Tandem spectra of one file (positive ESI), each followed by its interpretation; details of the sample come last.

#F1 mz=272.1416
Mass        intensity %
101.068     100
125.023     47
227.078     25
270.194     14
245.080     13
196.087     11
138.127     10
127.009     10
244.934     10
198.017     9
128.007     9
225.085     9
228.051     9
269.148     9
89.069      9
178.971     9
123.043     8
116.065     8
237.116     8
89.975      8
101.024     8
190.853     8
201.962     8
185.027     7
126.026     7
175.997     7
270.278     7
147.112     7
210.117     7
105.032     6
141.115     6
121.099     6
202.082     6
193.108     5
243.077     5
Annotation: Fragments with one fitting formula: 147.112 C6H15N2O2+, 138.127 C9H16N+. No confident formula. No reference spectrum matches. RT 2.1 min.

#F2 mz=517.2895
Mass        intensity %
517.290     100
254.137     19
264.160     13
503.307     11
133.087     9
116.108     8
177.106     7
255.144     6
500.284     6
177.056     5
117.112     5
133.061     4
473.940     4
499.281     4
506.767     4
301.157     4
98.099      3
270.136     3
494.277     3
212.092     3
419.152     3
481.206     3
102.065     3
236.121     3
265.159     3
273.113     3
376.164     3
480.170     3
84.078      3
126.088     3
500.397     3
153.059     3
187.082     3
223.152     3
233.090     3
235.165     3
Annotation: Fragments with one fitting formula: 117.112 C4H13N4+, 116.108 C6H14NO+, 102.065 C3H8N3O+. No confident formula. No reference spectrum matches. RT 3.7 min.

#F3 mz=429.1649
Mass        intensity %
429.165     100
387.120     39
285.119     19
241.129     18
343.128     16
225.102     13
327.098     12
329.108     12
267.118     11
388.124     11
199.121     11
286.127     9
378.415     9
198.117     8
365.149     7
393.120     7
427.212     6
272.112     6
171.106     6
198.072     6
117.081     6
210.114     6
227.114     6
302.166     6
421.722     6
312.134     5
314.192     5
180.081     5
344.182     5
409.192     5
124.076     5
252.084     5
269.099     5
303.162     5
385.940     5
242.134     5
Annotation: Mass differences fit CH2O2 + H2O to 365.149. Fragments with one fitting formula: 124.076 C7H10NO+. No confident formula. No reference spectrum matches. RT 4.1 min.

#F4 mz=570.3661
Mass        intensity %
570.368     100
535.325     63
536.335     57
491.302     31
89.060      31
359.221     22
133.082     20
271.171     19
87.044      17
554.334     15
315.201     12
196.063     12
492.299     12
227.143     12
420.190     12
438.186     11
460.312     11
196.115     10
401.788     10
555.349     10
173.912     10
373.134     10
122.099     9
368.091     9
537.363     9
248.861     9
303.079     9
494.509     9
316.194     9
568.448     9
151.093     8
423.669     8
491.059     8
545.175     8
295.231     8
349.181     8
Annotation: Fragments with one fitting formula: 89.060 C4H9O2+, 87.044 C4H7O2+. No confident formula. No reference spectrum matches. RT 5.1 min.

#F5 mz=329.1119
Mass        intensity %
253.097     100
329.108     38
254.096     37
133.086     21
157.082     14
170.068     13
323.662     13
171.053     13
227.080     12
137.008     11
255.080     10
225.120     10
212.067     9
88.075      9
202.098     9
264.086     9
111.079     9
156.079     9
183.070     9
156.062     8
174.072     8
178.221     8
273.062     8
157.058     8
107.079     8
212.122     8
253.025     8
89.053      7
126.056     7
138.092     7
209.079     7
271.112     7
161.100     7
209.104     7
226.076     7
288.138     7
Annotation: Fragments with one fitting formula: 138.092 C8H12NO+, 88.075 C4H10NO+. No confident formula. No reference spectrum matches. RT 3.6 min.

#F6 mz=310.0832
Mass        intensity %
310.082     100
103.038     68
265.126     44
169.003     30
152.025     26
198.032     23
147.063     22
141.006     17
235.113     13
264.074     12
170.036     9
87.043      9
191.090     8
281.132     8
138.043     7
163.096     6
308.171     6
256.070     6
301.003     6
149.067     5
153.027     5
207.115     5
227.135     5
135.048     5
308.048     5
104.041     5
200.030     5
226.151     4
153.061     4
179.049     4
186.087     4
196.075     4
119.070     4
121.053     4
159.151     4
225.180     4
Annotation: Fragments with one fitting formula: 119.070 C5H11O3+, 103.038 C4H7O3+. No confident formula. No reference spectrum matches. RT 2.4 min.

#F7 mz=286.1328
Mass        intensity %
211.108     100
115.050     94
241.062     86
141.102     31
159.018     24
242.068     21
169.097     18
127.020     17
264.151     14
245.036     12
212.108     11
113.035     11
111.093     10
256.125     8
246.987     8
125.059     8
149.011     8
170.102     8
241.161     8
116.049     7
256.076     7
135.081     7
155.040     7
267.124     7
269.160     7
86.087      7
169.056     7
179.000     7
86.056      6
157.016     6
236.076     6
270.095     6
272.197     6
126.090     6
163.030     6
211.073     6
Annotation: Fragments with one fitting formula: 135.081 C9H11O+, 116.049 C8H6N+, 115.050 C4H7N2O2+. Formula candidates: C11H20N5O2S+, score 0.09. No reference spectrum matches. RT 2.1 min.

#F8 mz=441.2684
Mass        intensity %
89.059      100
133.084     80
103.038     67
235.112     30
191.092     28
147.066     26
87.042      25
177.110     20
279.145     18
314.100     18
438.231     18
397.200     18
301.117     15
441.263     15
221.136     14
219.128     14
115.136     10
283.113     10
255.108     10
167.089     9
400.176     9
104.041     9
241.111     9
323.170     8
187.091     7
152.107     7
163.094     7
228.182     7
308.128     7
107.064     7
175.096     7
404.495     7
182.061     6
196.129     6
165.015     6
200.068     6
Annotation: Best ion formula, uncertain: C20H41O10+. RT 2.9 min.

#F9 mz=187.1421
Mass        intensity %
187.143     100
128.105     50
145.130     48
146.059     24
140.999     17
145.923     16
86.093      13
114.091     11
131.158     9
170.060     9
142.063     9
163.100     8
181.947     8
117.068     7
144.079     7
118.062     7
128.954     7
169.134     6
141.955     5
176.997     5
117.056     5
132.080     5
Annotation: No confident formula. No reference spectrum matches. RT 2.1 min.

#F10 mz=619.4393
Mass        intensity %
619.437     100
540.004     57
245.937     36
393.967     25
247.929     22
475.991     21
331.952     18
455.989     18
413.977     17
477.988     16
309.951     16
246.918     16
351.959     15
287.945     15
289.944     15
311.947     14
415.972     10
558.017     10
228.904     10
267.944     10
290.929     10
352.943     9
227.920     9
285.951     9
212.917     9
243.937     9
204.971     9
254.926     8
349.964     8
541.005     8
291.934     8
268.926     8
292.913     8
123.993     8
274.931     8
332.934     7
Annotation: Best ion formula, uncertain: C31H64NaO10+. Another ion of the same compound would help confirm this. Much of the strong signal is not assigned to this ion. RT 6.7 min.

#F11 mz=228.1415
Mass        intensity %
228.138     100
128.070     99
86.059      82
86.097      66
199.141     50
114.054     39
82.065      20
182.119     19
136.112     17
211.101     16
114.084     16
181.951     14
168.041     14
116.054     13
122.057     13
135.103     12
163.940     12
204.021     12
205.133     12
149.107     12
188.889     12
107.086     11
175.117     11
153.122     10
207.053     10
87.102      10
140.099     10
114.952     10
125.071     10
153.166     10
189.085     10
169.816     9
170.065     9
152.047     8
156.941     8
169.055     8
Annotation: Fragments with one fitting formula: 136.112 C9H14N+, 107.086 C8H11+, 86.097 C5H12N+, 82.065 C5H8N+. No confident formula. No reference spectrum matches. RT 2.4 min.

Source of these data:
Sample origin: Homo sapiens
MS platform: maXis impact HD
Study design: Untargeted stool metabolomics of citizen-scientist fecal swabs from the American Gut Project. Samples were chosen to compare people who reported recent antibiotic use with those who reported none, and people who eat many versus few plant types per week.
Material: stool (fecal swab)
Extract: 90% ethanol-water
Method: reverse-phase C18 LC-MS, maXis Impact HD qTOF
Project: American Gut Phase 1 - Metabolomics
